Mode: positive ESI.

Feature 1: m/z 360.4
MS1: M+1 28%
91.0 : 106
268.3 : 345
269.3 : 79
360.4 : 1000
Likely Cetalkonium, CCCCCCCCCCCCCCCC[N+](C)(C)Cc1ccccc1 or a close isomer (C25H46N, [M]+). This scan alone may not settle the call. Elutes at 197 s. CE 15.
Chance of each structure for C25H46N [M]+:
  Cetalkonium, CCCCCCCCCCCCCCCC[N+](C)(C)Cc1ccccc1 (77%)
  something else (23%)

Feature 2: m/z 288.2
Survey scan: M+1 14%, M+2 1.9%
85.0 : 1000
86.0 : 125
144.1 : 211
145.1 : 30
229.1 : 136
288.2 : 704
Tentative composition C15H30NO4+. This scan alone may not settle the call. Elutes at 196 s. CE 15.

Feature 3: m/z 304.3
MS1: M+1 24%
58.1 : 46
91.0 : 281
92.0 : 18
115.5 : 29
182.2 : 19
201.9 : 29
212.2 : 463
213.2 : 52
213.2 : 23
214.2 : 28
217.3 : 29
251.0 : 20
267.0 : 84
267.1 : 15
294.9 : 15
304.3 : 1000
Ion formula C21H38N+; adduct and structure open. This scan alone may not settle the call. Elutes at 197 s. CE 15.

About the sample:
Mass spectrometer: Waters SYNAPT G2-S
